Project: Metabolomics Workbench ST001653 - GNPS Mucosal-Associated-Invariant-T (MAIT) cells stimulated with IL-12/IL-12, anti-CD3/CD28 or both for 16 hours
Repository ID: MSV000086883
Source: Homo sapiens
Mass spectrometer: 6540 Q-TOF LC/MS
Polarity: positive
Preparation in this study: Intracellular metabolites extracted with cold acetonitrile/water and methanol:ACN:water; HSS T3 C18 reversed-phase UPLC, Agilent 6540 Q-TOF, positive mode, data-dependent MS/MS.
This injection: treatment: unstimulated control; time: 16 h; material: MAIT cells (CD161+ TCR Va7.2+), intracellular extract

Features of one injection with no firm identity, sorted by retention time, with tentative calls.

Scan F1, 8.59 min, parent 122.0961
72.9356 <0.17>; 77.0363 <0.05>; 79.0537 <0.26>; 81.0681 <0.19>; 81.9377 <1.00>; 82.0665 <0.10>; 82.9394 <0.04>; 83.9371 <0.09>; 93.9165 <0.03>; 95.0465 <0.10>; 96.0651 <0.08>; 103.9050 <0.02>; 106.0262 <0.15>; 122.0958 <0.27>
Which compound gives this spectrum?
Ion formula probably C8H12N+. This scan alone may not settle the call. Some main peaks are unassigned, so the spectrum may be mixed.

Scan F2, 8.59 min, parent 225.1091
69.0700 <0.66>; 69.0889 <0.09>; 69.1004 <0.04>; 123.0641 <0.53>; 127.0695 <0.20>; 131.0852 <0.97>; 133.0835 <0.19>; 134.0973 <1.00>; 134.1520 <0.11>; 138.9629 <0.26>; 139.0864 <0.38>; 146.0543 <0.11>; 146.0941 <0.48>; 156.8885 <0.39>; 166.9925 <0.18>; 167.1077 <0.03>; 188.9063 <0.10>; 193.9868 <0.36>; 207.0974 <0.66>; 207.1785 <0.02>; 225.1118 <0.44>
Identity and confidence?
Precursor loses H2O to 207.0974. Low-mass fragments fit 69.0700 C5H9+.

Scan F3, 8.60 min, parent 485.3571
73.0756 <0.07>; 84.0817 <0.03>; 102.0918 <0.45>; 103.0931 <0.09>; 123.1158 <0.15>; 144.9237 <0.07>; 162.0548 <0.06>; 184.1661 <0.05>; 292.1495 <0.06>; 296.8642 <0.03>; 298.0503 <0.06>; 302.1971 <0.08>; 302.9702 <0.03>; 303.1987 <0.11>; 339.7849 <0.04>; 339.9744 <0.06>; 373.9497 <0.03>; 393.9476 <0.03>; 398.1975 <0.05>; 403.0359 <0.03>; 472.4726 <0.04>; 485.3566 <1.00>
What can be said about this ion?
Ion formula probably C26H49N2O6+.
Ranked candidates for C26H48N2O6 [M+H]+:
CC(O)N1C(C)(C)CC(OC(=O)CCC(=O)OC2CC(C)(C)N(C(C)O)C(C)(C)C2)CC1(C)C: 18%
CC1(C)CC(OC(=O)CCC(=O)OC2CC(C)(C)N(CCO)C(C)(C)C2)CC(C)(C)N1CCO: 16%
CCON1C(C)(C)CC(OC(=O)CCC(=O)OC2CC(C)(C)N(OCC)C(C)(C)C2)CC1(C)C: 11%
CC(O)N1C(C)(C)CC(C(CC(=O)O)(C(=O)O)C2CC(C)(C)N(C(C)O)C(C)(C)C2)CC1(C)C: 4%
not listed: 51%
Annotated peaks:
m/z 485.3566 C26H49N2O6+ (precursor)
m/z 302.1971 C15H28NO5+
m/z 162.0548 C9H8NO2+
m/z 123.1158 C9H15+
m/z 102.0918 C5H12NO+
m/z 73.0756 C3H9N2+

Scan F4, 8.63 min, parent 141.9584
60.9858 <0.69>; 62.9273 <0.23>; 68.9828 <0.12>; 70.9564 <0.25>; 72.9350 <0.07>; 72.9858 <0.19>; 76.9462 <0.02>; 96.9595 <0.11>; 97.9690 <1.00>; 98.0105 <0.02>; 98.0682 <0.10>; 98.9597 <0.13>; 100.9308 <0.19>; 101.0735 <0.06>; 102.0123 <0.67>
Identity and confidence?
Reads as inorganic or metal-containing ion.

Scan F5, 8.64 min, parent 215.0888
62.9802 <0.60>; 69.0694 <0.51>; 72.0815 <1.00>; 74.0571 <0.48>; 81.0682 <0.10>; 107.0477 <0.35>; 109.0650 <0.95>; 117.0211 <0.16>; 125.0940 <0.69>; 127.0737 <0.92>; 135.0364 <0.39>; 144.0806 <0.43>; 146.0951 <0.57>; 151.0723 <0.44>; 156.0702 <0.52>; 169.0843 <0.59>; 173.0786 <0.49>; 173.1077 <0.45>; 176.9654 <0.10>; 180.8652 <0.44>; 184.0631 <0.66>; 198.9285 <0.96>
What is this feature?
Precursor loses C2H2O to 173.0786, CH2O2 to 169.0843, CH2O2 + H2O to 151.0723. Low-mass fragments fit 69.0694 C5H9+.

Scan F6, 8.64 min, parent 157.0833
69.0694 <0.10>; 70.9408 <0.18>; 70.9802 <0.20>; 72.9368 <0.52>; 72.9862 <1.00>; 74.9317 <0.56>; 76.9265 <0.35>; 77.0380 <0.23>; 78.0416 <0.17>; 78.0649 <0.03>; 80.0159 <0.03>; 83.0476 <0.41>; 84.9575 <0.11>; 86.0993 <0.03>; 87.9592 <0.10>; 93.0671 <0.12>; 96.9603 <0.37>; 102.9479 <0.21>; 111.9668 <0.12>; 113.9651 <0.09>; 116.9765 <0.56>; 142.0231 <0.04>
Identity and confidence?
Reads as inorganic or metal-containing ion. This scan alone may not settle the call.

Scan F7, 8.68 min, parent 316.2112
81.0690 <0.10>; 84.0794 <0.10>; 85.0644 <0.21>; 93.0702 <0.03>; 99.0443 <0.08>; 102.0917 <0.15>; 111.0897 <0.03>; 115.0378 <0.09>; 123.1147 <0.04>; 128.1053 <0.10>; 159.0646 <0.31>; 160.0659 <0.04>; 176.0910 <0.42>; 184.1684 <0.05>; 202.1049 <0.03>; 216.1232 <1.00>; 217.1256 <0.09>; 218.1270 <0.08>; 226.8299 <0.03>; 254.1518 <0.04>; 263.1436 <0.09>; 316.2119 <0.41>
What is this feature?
[M+H]+ of C16H29NO5; best candidate, uncertain: COC(=O)CCC(=O)OCCN1C(C)(C)CC(O)CC1(C)C.
Ranked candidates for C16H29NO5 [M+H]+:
COC(=O)CCC(=O)OCCN1C(C)(C)CC(O)CC1(C)C: 63%
C=C(CC(=O)OC)OOCCN1C(C)(C)CC(O)CC1(C)C: 6%
COC(=O)CCC(=O)OCCN1C(C)(C)CCC(O)C1(C)C: 3%
not listed: 28%
Annotated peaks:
m/z 316.2119 C16H30NO5+ (precursor)
m/z 216.1232 C10H18NO4+
m/z 184.1684 C11H22NO+
m/z 176.0910 C7H14NO4+
m/z 159.0646 C7H11O4+
m/z 115.0378 C5H7O3+
m/z 102.0917 C5H12NO+
m/z 99.0443 C5H7O2+
m/z 85.0644 C5H9O+
m/z 81.0690 C6H9+

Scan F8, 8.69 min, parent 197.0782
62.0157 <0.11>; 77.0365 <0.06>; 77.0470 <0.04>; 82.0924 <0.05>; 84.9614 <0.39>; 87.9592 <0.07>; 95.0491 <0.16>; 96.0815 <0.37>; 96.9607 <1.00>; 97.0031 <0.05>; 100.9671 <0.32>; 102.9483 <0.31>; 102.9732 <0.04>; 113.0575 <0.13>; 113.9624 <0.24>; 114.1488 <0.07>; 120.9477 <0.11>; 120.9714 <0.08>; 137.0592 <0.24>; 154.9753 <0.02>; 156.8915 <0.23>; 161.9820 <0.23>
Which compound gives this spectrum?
No confident match or formula.

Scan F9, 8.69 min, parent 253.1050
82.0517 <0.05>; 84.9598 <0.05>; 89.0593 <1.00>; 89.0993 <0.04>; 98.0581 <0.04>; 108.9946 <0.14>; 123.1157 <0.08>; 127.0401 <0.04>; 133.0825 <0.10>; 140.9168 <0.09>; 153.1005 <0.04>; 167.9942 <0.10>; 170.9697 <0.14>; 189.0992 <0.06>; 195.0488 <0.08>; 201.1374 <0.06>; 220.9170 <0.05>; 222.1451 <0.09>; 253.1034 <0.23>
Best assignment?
Low-mass fragments fit 123.1157 C9H15+, 89.0593 C4H9O2+.

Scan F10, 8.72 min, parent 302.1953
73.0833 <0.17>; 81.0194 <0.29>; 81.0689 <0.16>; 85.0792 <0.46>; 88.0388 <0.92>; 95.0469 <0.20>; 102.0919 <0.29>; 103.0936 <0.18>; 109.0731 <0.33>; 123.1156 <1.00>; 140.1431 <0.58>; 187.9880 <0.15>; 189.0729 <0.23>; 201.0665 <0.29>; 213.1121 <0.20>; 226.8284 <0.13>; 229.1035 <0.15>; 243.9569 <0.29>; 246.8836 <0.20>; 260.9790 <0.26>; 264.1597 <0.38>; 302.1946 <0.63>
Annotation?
Ion formula probably C15H28NO5+.

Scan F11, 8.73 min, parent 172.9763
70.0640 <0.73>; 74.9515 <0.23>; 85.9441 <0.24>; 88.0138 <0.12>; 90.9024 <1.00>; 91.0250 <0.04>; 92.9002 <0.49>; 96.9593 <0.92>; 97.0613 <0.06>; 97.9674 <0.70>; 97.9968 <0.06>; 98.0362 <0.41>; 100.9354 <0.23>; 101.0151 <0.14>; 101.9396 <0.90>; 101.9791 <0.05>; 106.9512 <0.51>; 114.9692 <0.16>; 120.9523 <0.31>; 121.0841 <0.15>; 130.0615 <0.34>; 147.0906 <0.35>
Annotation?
Reads as inorganic or metal-containing ion.

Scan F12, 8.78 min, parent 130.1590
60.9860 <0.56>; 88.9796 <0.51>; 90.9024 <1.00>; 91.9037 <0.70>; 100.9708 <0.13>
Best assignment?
Ion formula C8H20N+; adduct and structure open. Some main peaks are unassigned, so the spectrum may be mixed.

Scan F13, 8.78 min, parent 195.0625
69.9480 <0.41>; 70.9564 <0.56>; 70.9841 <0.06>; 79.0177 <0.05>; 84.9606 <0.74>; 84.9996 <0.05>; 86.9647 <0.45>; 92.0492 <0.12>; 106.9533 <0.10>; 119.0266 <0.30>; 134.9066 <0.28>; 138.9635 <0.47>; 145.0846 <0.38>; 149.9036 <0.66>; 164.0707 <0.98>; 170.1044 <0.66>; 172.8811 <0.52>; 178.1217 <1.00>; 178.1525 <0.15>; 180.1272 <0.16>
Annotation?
Low-mass fragments fit 92.0492 C6H6N+.

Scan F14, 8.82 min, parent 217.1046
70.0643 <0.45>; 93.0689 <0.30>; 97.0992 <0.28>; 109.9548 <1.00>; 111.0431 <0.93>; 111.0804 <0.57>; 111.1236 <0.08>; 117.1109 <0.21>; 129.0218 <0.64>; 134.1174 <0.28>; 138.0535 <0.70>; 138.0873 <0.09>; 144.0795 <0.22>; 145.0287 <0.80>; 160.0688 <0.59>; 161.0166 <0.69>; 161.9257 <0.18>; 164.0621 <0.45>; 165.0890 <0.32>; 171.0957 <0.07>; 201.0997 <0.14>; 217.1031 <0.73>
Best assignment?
Low-mass fragments fit 93.0689 C7H9+, 70.0643 C4H8N+.

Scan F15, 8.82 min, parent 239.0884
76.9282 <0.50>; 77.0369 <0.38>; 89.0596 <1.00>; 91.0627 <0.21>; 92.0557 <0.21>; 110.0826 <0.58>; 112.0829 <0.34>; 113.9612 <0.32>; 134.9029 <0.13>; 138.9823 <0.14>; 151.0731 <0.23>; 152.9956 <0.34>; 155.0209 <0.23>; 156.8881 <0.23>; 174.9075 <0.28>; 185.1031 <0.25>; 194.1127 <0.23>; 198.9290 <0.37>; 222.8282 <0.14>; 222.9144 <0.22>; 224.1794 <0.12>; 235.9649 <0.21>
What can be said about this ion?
Low-mass fragments fit 89.0596 C4H9O2+.

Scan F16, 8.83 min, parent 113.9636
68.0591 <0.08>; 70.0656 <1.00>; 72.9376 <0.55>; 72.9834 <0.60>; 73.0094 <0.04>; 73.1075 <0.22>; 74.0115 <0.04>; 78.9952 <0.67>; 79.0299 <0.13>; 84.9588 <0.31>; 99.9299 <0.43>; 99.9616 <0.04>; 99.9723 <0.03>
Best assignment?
Reads as inorganic or metal-containing ion. This scan alone may not settle the call.

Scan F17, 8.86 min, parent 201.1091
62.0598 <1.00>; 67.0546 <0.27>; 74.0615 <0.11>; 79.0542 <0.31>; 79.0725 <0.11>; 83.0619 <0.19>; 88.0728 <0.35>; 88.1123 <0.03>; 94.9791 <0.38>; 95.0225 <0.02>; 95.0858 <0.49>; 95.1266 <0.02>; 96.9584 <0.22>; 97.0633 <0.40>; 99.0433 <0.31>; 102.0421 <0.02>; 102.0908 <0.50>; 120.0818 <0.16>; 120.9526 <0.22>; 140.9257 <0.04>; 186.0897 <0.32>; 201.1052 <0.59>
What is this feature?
Low-mass fragments fit 62.0598 C2H8NO+.

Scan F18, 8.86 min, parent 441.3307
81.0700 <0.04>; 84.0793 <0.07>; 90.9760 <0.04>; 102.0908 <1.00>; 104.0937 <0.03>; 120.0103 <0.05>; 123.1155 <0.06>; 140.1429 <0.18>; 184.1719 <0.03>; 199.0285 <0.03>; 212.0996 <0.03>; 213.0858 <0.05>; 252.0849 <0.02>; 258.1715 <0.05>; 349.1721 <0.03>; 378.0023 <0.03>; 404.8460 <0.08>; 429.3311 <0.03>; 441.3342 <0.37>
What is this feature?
Likely formula C24H44N2O5 ([M+H]+, ion C24H45N2O5+).
Ranked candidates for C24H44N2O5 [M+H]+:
CC1(C)CC(OC(=O)CCC(=O)OC2CC(C)(C)N(CCO)C(C)(C)C2)CC(C)(C)N1 (in silico): 16%
not listed: 84%
Annotated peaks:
m/z 441.3342 C24H45N2O5+ (precursor)
m/z 213.0858 C9H13N2O4+
m/z 140.1429 C9H18N+
m/z 102.0908 C5H12NO+
m/z 81.0700 C6H9+

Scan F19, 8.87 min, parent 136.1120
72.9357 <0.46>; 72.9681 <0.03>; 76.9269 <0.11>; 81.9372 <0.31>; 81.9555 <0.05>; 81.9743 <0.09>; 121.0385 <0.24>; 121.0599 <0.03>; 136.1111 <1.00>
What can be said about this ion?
Ion formula probably C9H14N+.

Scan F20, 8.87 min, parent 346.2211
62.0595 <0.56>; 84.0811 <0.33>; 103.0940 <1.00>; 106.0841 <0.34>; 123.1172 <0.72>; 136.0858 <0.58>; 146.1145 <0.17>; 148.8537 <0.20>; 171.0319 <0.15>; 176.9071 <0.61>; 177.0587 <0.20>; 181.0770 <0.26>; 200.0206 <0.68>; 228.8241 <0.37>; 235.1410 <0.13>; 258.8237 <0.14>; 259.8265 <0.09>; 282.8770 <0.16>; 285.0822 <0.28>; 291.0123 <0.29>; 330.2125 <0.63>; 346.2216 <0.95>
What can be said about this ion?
Ion formula probably C17H32NO6+. This spectrum alone may not be enough to confirm it. Some main peaks are unassigned, so the spectrum may be mixed.

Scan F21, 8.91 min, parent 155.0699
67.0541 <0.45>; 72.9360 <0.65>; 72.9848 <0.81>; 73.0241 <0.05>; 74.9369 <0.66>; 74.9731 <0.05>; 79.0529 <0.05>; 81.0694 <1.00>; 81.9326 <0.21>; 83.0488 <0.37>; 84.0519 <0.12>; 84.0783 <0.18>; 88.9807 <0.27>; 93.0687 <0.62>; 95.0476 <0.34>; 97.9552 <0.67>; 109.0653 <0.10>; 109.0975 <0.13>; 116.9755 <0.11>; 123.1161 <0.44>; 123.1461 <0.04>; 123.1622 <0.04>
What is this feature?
Ion formula C8H11O3+; adduct and structure open. Some main peaks are unassigned, so the spectrum may be mixed.

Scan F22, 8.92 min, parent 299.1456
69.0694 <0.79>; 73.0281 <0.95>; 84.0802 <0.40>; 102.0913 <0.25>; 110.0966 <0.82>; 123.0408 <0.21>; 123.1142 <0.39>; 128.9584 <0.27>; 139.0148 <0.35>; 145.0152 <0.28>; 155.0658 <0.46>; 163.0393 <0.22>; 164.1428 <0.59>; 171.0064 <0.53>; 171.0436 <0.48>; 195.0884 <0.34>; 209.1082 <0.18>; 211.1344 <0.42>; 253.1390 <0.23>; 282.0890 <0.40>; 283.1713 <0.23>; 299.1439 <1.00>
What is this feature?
Precursor loses CH2O2 to 253.1390, C6H8O6 to 123.1142. Low-mass fragments fit 164.1428 C11H18N+, 102.0913 C5H12NO+, 84.0802 C5H10N+, 73.0281 C3H5O2+, 69.0694 C5H9+.
